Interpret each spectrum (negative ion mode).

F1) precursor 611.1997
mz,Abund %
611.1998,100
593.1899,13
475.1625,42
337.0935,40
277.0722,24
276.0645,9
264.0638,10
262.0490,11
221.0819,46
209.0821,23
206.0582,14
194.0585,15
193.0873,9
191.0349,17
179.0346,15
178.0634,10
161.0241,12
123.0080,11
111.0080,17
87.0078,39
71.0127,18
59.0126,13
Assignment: Formula candidates: C29H31N4O11- (score 0.19, explains 100%). Mass differences fit H2O to 593.1899. CE 27.5.

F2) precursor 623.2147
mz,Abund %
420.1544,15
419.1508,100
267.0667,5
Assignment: Formula candidates: C34H31N4O8- (score 0.11, explains 100%). CE 27.5.

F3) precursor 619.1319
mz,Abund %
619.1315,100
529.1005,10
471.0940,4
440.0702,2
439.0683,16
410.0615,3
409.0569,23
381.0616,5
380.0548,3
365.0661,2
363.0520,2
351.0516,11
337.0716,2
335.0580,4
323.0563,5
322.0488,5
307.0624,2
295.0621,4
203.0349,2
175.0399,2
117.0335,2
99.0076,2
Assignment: Formula candidates: C29H23N4O12- (score 0.11, explains 100%). Mass differences fit C6H12O6 to 439.0683. CE 27.5.

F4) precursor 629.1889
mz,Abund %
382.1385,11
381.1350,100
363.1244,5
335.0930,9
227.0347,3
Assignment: Formula candidates: C32H29N4O10- (score 0.09, explains 100%). CE 27.5.

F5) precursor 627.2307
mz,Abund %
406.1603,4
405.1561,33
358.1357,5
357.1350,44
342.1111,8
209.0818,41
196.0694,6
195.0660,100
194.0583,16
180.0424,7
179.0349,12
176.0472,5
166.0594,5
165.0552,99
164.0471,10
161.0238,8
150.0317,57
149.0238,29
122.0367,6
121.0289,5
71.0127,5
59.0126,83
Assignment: Tentatively Citrusin B, COc1cc(C(O)C(CO)Oc2c(OC)cc(C=CCO)cc2OC)ccc1OC1OC(CO)C(O)C(O)C1O or a related isomer (C27H36O13, [M+CH3COO]-). Class: Lignan glycosides. CE 27.5.
Chance of each structure for C27H36O13 [M+CH3COO]-: Citrusin B, COc1cc(C(O)C(CO)Oc2c(OC)cc(C=CCO)cc2OC)ccc1OC1OC(CO)C(O)C(O)C1O, p=38%; other, p=62%

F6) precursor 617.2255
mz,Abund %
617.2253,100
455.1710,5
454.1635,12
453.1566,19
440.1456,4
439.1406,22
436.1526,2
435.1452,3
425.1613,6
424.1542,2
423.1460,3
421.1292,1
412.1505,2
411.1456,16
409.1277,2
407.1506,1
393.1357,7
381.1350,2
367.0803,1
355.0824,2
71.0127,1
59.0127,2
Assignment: Formula candidates: C32H33N4O9- (score 0.21, explains 100%). CE 27.5.

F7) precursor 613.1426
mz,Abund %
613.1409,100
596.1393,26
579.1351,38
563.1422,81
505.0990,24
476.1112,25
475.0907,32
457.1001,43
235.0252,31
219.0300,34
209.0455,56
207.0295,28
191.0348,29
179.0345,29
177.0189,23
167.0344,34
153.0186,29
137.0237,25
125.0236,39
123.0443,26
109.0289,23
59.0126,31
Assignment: Formula candidates: C27H25N4O13- (score 0.23, explains 100%). CE 27.5.

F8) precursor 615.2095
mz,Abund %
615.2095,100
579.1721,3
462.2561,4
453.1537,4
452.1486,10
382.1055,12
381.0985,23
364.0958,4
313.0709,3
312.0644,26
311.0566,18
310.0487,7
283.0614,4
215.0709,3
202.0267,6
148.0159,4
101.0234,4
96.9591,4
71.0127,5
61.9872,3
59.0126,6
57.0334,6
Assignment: Formula candidates: C32H31N4O9- (score 0.09, explains 89%). CE 27.5.

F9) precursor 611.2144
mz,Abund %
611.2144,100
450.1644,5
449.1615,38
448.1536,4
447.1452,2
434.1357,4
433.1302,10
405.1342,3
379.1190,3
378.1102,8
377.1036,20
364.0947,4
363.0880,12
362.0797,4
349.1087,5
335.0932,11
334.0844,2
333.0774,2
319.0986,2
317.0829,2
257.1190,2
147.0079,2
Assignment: Formula candidates: C33H31N4O8- (score 0.12, explains 95%). Mass differences fit C6H10O5 to 449.1615. CE 27.5.

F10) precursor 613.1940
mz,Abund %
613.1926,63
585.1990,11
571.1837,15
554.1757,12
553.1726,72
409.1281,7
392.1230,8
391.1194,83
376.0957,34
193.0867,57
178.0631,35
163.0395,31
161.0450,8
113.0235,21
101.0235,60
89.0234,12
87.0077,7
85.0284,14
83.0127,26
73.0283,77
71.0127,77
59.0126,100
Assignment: Best ion formula, uncertain: C30H31F2N4O6S-. CE 27.5.

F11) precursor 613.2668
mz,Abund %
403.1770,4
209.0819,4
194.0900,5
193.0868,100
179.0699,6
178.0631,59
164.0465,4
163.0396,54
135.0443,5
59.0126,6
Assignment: Formula candidates: C34H37N4O7- (score 0.09, explains 94%). CE 27.5.

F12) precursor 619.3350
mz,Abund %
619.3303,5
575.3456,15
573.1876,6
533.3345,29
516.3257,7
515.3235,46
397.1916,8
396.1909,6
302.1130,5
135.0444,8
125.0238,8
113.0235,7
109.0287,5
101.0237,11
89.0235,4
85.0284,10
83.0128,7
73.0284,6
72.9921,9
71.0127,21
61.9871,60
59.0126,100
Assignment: Mass differences fit CO2 to 575.3456, C3H2O3 to 533.3345. CE 27.5.

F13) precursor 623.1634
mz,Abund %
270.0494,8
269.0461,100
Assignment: Likely formula C27H30O14 ([M+HCOO]-, ion C28H31O16-). Class: Isoflavonoids. CE 27.5.

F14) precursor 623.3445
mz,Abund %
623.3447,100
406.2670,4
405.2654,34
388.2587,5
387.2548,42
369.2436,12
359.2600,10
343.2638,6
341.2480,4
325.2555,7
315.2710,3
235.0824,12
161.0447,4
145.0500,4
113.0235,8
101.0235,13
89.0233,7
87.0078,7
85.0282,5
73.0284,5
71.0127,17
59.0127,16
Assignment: Formula candidates: C34H47N4O7- (score 0.21, explains 96%). CE 27.5.

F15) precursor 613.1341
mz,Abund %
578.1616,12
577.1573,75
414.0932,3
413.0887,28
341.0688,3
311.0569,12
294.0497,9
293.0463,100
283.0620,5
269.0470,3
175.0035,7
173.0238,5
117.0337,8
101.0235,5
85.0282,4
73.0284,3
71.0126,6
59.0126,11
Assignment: Tentatively Vitexin-2''-O-rhamnoside, CC1OC(OC2C(c3c(O)cc(O)c4c(=O)cc(-c5ccc(O)cc5)oc34)OC(CO)C(O)C2O)C(O)C(O)C1O or a related isomer (C27H30O14, [M+Cl]-). CE 27.5.
Chance of each structure for C27H30O14 [M+Cl]-: Vitexin-2''-O-rhamnoside, CC1OC(OC2C(c3c(O)cc(O)c4c(=O)cc(-c5ccc(O)cc5)oc34)OC(CO)C(O)C2O)C(O)C(O)C1O, p=58%; CC1OC(Oc2ccccc2-c2cc(=O)c3c(O)cc(O)c(C4OC(CO)C(O)C(O)C4O)c3o2)C(O)C(O)C1O, p=22%; other, p=20%

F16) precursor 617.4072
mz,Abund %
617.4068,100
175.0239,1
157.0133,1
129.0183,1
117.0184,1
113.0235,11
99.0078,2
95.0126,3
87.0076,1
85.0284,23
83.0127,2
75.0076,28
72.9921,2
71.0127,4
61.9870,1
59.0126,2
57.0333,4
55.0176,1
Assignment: Formula candidates: C37H53N4O4- (score 0.09, explains 85%). CE 27.5.

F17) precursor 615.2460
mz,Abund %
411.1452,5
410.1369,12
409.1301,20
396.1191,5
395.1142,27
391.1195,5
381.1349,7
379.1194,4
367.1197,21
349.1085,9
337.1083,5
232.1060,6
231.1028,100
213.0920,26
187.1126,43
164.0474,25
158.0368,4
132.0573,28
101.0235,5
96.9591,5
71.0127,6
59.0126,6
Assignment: Formula candidates: C33H35N4O8- (score 0.10, explains 90%). CE 27.5.

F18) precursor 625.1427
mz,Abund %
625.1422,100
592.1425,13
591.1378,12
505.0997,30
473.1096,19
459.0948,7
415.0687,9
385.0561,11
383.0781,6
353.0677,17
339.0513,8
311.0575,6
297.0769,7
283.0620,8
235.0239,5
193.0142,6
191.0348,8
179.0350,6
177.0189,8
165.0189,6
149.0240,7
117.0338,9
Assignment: Tentatively O=c1cc(-c2cc(O)c(O)c(O)c2)oc2c(C3OC(CO)C(O)C(O)C3O)c(O)c(C3OC(CO)C(O)C(O)C3O)c(O)c12 or a related isomer (C27H30O17, [M-H]-). CE 27.5.

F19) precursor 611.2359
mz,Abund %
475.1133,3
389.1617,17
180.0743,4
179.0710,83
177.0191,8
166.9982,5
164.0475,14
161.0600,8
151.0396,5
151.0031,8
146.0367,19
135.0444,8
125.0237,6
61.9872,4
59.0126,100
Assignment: Likely formula C28H38O12 ([M+HCOO]-, ion C29H39O14-). CE 27.5.

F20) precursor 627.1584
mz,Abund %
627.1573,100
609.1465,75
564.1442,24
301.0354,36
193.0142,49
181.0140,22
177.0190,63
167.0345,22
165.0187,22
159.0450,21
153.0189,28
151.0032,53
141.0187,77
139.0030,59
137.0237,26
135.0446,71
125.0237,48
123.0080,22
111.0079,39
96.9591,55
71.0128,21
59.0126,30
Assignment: Best ion formula, uncertain: C27H31O17-. CE 27.5.

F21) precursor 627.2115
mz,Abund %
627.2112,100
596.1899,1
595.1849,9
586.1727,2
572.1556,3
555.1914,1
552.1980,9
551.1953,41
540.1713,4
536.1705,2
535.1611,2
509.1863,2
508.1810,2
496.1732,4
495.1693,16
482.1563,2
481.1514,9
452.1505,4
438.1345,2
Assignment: Mass differences fit CH4O to 595.1849, C5H8O4 to 495.1693. CE 27.5.

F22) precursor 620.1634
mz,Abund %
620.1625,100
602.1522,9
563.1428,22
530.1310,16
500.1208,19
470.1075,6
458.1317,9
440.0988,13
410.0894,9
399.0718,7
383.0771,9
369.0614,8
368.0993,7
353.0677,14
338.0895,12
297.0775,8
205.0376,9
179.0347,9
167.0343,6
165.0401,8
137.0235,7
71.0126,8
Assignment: Mass differences fit H2O to 602.1522. CE 27.5.

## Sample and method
Source given for the study: Ormosia hosiei
Instrument: Q Exactive
Study: Reference metabolome of Ormosia hosiei, several tissues, redundant spectra removed
